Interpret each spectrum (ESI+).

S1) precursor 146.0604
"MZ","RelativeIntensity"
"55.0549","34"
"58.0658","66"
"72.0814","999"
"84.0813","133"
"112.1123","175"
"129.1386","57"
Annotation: Best ion formula, uncertain: C9H8NO+. Some main peaks are unassigned, so the spectrum may be mixed. tR 98 s.

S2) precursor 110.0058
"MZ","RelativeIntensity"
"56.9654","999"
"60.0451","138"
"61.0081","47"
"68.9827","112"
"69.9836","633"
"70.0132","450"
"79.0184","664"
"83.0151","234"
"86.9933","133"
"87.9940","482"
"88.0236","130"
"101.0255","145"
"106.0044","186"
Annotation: Unassigned. tR 115 s.

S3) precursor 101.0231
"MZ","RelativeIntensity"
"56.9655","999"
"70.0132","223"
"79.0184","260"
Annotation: Best ion formula, uncertain: C4H5O3+. Possibly formed in the source. Some main peaks are unassigned, so the spectrum may be mixed. tR 115 s.

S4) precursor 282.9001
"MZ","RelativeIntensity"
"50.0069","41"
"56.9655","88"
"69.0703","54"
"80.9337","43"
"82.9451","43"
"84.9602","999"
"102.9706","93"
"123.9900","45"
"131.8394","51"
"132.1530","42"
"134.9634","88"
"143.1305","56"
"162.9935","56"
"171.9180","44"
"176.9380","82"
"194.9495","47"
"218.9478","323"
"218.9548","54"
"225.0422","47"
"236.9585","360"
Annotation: Likely inorganic or metal-containing ion. Estimated probability 0.80. tR 119 s.

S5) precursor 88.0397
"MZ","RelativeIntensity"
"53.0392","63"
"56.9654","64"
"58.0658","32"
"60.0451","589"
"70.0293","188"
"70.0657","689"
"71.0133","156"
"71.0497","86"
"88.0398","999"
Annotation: C3H6NO2+; most likely C3H5NO2 as [M+H]+. No structure assigned. Estimated probability 0.86. tR 132 s.
Ranked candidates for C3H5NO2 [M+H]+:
  Dehydroalanine, C=C(N)C(=O)O, p=14%
  2-Oxazolidinone, O=C1NCCO1, p=14%
  Pyruvamide, CC(=O)C(N)=O, p=12%
  2-iminiopropanoate, CC(=N)C(=O)O, p=6%
  3-hydroxy-3-methylaziridin-2-one, CC1(O)NC1=O, p=3%
  not listed, p=51%
Annotated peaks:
  60.0451 C2H6NO+ (loss of CO)
  70.0293 C3H4NO+ (loss of H2O)
  71.0133 C3H3O2+ (loss of NH3)
  88.0398 C3H6NO2+ precursor

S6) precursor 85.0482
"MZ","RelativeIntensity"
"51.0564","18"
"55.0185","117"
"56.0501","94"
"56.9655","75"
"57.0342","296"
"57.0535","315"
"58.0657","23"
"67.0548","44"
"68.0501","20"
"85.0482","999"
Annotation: Mass differences fit CO to 57.0535. tR 134 s.

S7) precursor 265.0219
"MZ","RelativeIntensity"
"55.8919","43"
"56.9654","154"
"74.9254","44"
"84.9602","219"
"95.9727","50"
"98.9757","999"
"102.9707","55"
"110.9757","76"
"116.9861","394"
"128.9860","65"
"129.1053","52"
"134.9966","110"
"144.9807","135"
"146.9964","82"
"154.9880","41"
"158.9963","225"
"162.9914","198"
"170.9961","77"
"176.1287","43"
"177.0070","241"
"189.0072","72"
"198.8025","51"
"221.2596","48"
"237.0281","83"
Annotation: Likely calcium adduct ion: CaC7H13O8+. Estimated probability 0.92. tR 135 s.

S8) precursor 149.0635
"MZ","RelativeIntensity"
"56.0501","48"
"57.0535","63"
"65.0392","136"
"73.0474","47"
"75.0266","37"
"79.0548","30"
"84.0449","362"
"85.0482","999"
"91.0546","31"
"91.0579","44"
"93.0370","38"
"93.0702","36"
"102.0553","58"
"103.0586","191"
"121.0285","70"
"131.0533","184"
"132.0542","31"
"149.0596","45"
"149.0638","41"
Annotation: Composition C5H10NO4+; not identified further. The selected precursor is its M+1 isotope peak. tR 139 s.

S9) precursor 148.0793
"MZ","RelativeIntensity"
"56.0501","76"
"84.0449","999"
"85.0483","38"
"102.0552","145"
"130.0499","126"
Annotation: [M+H]+ of C5H10N2O3; best candidate, uncertain: Glutamine, NC(=O)CCC(N)C(=O)O. The selected precursor is its M+1 isotope peak. Estimated probability 0.61. tR 142 s.

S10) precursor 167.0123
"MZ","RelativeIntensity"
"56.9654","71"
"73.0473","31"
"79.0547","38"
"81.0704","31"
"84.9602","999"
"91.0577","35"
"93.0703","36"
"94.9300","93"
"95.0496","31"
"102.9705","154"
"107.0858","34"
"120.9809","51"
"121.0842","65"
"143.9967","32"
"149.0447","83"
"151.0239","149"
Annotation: Likely calcium adduct ion: CaC5H7N2O2+. Estimated probability 0.59. tR 142 s.

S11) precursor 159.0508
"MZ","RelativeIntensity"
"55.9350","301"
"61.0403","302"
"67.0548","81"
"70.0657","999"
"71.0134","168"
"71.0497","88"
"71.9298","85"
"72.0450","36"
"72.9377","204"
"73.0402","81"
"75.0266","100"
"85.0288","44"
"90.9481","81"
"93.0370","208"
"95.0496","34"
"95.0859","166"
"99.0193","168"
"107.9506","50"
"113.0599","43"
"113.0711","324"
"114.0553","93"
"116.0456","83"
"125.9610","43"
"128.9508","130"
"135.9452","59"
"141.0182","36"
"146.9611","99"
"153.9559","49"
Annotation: Composition C4H7N4O3+; not identified further. Some main peaks are unassigned, so the spectrum may be mixed. tR 144 s.

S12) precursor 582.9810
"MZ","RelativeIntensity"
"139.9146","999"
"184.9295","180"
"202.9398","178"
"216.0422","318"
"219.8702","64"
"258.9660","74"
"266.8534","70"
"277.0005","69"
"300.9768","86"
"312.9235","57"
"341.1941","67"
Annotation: Likely inorganic or metal-containing ion. Estimated probability 0.65. tR 147 s.

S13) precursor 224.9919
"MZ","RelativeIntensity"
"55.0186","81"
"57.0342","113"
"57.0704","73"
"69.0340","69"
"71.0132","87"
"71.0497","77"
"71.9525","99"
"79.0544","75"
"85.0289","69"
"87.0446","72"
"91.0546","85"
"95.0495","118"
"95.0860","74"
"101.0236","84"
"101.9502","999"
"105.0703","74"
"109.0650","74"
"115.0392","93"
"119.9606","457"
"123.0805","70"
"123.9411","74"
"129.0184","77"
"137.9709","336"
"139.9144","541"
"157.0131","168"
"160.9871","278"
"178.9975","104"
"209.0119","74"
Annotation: Low-mass fragments fit 71.0132 C3H3O2+. tR 151 s.

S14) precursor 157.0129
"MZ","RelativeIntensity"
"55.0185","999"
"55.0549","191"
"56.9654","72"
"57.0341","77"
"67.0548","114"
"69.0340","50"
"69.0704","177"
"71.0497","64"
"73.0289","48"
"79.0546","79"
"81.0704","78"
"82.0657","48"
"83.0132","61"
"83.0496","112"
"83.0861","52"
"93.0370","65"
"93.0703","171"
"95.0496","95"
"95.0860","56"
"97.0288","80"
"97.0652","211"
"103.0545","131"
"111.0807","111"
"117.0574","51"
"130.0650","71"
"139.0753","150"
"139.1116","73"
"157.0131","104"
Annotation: Composition C6H5O5+; not identified further. Possibly formed in the source. tR 159 s.

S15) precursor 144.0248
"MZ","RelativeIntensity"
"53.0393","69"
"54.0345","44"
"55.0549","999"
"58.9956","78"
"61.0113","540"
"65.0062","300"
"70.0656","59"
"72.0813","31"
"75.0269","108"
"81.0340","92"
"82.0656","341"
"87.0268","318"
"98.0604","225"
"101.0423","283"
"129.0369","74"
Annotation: Low-mass fragments fit 81.0340 C5H5O+, 53.0393 C4H5+. tR 176 s.

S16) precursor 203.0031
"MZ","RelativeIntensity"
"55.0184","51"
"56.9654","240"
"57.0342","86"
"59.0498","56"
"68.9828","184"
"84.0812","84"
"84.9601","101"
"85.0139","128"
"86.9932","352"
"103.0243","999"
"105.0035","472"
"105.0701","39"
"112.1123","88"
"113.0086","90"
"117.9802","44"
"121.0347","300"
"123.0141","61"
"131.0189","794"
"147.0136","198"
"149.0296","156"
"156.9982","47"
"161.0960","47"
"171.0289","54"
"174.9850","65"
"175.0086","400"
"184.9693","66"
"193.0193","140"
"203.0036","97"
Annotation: Mass differences fit CO to 175.0086. Low-mass fragments fit 57.0342 C3H5O+, 55.0184 C3H3O+. tR 199 s.

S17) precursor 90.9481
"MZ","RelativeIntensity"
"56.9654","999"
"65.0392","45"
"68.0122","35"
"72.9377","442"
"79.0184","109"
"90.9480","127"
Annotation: Mass differences fit H2O to 72.9377. tR 219 s.

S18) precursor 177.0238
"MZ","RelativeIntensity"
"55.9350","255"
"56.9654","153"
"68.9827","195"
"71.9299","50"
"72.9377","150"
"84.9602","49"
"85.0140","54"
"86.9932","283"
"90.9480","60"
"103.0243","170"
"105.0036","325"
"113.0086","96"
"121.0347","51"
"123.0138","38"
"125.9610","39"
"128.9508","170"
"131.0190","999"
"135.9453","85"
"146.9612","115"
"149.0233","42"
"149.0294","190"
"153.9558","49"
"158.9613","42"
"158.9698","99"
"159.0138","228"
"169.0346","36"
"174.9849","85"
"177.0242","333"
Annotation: Mass differences fit H2O to 159.0138, CO to 149.0294, CH2O2 to 131.0190, C2H2O3 to 103.0243. tR 232 s.

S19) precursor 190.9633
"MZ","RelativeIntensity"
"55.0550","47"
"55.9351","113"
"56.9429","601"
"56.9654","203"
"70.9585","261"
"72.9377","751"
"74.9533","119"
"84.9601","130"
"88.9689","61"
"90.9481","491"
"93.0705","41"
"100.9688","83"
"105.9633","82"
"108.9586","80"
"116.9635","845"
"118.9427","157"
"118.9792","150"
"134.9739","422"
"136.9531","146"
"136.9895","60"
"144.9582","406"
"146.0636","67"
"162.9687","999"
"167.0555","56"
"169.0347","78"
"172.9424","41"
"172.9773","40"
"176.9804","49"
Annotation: Likely inorganic or metal-containing ion. Estimated probability 0.80. tR 232 s.

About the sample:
Sample origin: Arabidopsis thaliana
Mass spectrometer: Q Exactive
Extract: methanol-water (1:1)
Method: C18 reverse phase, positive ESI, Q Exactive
Material: leaves
Setting: ambient light
Genotype: sulfotransferase 2a mutant
Time: 6 h after wounding
Treatment: wounding
Title: Athaliana WT mutant 0-6h positive mode
